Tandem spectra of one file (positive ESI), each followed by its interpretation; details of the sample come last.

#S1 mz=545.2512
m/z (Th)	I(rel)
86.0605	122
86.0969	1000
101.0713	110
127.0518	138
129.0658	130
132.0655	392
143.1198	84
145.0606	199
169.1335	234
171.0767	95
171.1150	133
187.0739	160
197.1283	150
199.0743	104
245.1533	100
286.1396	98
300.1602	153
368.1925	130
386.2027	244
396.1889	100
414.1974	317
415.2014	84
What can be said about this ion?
Small ions: 171.0767 C7H11N2O3+, 169.1335 C9H17N2O+, 145.0606 C5H9N2O3+, 132.0655 C5H10NO3+, 129.0658 C5H9N2O2+, 101.0713 C4H9N2O+, 86.0969 C5H12N+, 86.0605 C4H8NO+. No confident formula. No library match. tR 78 s.

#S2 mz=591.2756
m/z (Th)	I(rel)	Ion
84.0457	13
84.0813	27	C5H10N+
86.0605	24	C4H8NO+
86.0971	22	C5H12N+
102.0552	16	C4H8NO2+
110.0715	47	C5H8N3+
116.0708	41	C5H10NO2+
129.1023	24	C6H13N2O+
171.0764	20	C7H11N2O3+
223.1586	15
258.1120	14	C15H16NO3+
308.1215	38	C12H19N3NaO5+
332.1511	14
389.1675	17
421.1693	25
437.2014	23
448.2164	49	C19H31N5NaO6+
462.1935	34
478.2007	14
494.2214	193	C20H33N5NaO8+ (C5H7NO lost)
495.2248	54
591.2744	1000	precursor
What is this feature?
Ion formula probably C25H40N6NaO9+. This ion alone may not settle the call. Estimated probability 0.73. tR 85 s.

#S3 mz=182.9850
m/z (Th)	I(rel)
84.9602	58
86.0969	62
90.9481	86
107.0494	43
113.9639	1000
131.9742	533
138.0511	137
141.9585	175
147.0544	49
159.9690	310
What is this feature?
Reads as inorganic or metal-containing ion. Estimated probability 0.80. tR 79 s.

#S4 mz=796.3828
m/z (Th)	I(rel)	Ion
86.0605	103	C4H8NO+
127.0866	456	C6H11N2O+
155.0813	411	C7H11N2O2+
171.0762	104	C7H11N2O3+
173.0918	63	C7H13N2O3+
187.0716	103	C7H11N2O4+
187.1075	583	C8H15N2O3+
188.1114	58
211.1071	95	C10H15N2O3+
244.1286	123	C10H18N3O4+
268.1286	209	C12H18N3O4+
278.1128	59	C13H16N3O4+
284.1237	69	C12H18N3O5+
325.1502	108
357.1762	336
358.1793	68
454.2294	1000
455.2321	270
511.2507	352
512.2539	109
610.3075	129	C28H44N5O10+
796.3821	247	precursor
Identity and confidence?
Ion formula probably C34H54N9O13+. Estimated probability 0.59. tR 89 s.

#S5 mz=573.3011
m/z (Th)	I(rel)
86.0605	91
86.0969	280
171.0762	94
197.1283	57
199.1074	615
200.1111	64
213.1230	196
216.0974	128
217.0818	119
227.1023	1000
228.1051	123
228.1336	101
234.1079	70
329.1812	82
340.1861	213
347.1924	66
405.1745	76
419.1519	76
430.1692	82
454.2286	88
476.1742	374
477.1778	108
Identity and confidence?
Small ions: 171.0762 C7H11N2O3+, 86.0969 C5H12N+, 86.0605 C4H8NO+. No confident formula. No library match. tR 84 s.

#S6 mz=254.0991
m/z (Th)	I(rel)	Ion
87.0446	582	C4H7O2+
172.0967	1000	C8H14NO3+ (C2H3NaO2 lost)
173.1002	123
194.0786	61	C8H13NNaO3+ (C2H4O2 lost)
254.0991	135	precursor
Annotation?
Tentatively 2-[acetyl(2-acetyloxyethyl)amino]ethyl acetate, CC(=O)OCCN(CCOC(C)=O)C(C)=O (C10H17NO5, [M+Na]+). Likely class: Carboxylic acids and derivatives. Estimated probability 0.64. tR 86 s.
Chance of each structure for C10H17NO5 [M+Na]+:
2-[acetyl(2-acetyloxyethyl)amino]ethyl acetate, CC(=O)OCCN(CCOC(C)=O)C(C)=O 0.64
not listed 0.36

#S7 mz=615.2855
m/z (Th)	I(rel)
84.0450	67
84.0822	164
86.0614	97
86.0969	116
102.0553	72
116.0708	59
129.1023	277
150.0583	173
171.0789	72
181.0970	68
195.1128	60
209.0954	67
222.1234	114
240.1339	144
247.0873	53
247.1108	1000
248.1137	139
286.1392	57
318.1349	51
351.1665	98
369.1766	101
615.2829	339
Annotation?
Small ions: 129.1023 C6H13N2O+, 116.0708 C5H10NO2+, 102.0553 C4H8NO2+, 86.0969 C5H12N+, 84.0450 C4H6NO+. No confident formula. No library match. tR 85 s.

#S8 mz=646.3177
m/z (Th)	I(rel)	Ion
84.0449	38	C4H6NO+
84.0813	37	C5H10N+
86.0605	29	C4H8NO+
86.0969	115	C5H12N+
110.0715	32	C5H8N3+
116.0709	59	C5H10NO2+
127.0866	32	C6H11N2O+
129.1025	39	C6H13N2O+
132.0657	28	C5H10NO3+
155.0816	27	C7H11N2O2+
171.0787	26	C10H12NaO+
213.1232	88	C10H17N2O3+
215.1389	47	C10H19N2O3+
217.1182	43
314.1704	52
405.1734	38
432.2212	64
476.2105	28
478.2264	91
575.2794	255	C25H40N6NaO8+ (C3H5NO lost)
576.2820	97
646.3164	1000	precursor
What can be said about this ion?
Ion formula probably C28H45N7NaO9+. This ion alone may not settle the call. Estimated probability 0.69. tR 92 s.

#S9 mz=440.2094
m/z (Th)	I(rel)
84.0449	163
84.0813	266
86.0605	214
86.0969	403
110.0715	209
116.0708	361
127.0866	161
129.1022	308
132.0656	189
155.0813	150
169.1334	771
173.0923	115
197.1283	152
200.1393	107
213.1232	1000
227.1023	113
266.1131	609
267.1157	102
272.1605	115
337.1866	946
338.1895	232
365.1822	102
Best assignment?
Small ions: 173.0923 C7H13N2O3+, 169.1334 C9H17N2O+, 155.0813 C7H11N2O2+, 132.0656 C5H10NO3+, 129.1022 C6H13N2O+, 127.0866 C6H11N2O+, 116.0708 C5H10NO2+, 110.0715 C5H8N3+, 86.0969 C5H12N+, 86.0605 C4H8NO+, 84.0813 C5H10N+, 84.0449 C4H6NO+. No confident formula. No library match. tR 87 s.

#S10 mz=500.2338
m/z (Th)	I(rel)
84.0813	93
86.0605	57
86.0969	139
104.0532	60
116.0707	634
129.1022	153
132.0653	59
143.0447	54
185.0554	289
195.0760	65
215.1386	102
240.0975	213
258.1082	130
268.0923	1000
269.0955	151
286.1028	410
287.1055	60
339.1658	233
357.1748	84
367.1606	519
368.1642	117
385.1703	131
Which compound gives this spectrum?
Small ions: 143.0447 C5H7N2O3+, 132.0653 C5H10NO3+, 129.1022 C6H13N2O+, 116.0707 C5H10NO2+, 86.0969 C5H12N+, 86.0605 C4H8NO+, 84.0813 C5H10N+. No confident formula. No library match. tR 90 s.

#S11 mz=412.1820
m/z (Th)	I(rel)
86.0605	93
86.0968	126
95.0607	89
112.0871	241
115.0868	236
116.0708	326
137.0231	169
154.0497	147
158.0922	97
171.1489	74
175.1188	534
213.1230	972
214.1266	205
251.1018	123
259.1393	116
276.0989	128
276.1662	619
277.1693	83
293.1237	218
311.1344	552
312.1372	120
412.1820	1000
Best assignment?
Small ions: 158.0922 C6H12N3O2+, 154.0497 C7H8NO3+, 116.0708 C5H10NO2+, 115.0868 C5H11N2O+, 112.0871 C5H10N3+, 95.0607 C5H7N2+, 86.0968 C5H12N+, 86.0605 C4H8NO+. Candidate ion formulas, none certain: C17H26N5O7+ (score 0.17, explains 89%). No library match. tR 82 s.

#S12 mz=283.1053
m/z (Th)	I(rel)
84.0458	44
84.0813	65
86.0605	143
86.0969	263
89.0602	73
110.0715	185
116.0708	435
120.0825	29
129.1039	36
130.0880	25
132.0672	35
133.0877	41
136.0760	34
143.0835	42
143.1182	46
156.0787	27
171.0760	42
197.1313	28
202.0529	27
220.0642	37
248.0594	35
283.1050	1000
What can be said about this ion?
Small ions: 143.1182 C7H15N2O+, 136.0760 C8H10NO+, 116.0708 C5H10NO2+, 110.0715 C5H8N3+, 89.0602 C4H9O2+, 86.0969 C5H12N+, 86.0605 C4H8NO+, 84.0813 C5H10N+. No confident formula. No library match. tR 86 s.

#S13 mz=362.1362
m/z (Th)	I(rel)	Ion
86.0969	66	C5H12N+
110.0715	42	C5H8N3+
116.0708	1000	C5H10NO2+
117.0742	64
129.1022	40	C6H13N2O+
171.0762	396	C7H11N2O3+
219.0795	240	C8H15N2O3S+
251.0927	50
269.1081	52
Best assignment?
[M+H]+ of C14H23N3O6S; a weak lead is Asp-Met-Pro, CSCCC(NC(=O)C(N)CC(=O)O)C(=O)N1CCCC1C(=O)O or something close to it. Likely class: Carboxylic acids and derivatives. Estimated probability 0.52. tR 81 s.
Chance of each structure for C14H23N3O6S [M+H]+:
Asp-Met-Pro, CSCCC(NC(=O)C(N)CC(=O)O)C(=O)N1CCCC1C(=O)O 0.41
Met-Asp-Pro, CSCCC(N)C(=O)NC(CC(=O)O)C(=O)N1CCCC1C(=O)O 0.04
not listed 0.55

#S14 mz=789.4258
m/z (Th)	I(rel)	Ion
86.0969	64	C5H12N+
110.0715	947	C5H8N3+
126.0549	58	C6H8NO2+
155.0925	584	C6H11N4O+
183.1490	61	C10H19N2O+
195.1127	62	C10H15N2O2+
211.1441	66	C11H19N2O2+
217.1180	494	C9H17N2O4+
218.1214	52
221.1031	102	C10H13N4O2+
248.1138	120
249.0977	411
266.1244	627
267.1274	87
314.1704	1000	C14H24N3O5+
315.1739	161
322.1744	57	C12H20N9O2+
339.2022	67
476.2613	258
477.2640	73
524.3060	157
789.4247	306	precursor
Best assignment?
Ion formula probably C36H57N10O10+. Estimated probability 0.68. tR 88 s.
Chance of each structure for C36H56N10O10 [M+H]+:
CC(C)CC(NC(=O)C1CCCN1C(=O)C(CCC(N)=O)NC(=O)C(N)Cc1cnc[nH]1)C(=O)N1CCCC1C(=O)N1CCCC1C(=O)NC(C(=O)O)C(C)O (in silico) 0.08
CCC(C)C(NC(=O)C1CCCN1C(=O)C(CCC(N)=O)NC(=O)C(N)Cc1cnc[nH]1)C(=O)N1CCCC1C(=O)N1CCCC1C(=O)NC(C(=O)O)C(C)O (in silico) 0.03
not listed 0.89

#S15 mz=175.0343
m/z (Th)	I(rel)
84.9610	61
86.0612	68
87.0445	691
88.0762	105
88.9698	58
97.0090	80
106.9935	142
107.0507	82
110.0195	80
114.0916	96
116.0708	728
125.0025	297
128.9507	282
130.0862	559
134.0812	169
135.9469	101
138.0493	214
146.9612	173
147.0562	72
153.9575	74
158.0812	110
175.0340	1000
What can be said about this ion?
No confident formula. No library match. tR 81 s.

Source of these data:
Source: Rothia sp.
Instrument: Q-Exactive
Preparation in this study: Methanol extracts of Rothia isolates analysed by non-targeted LC-MS/MS on a Q-Exactive.
Strain: isolate 4
Extract: methanol
Title: Rothia Isolates
Tags: Metabolic profile, Rothia, Valinomycin, non-targeted LC-MS/MS
Repository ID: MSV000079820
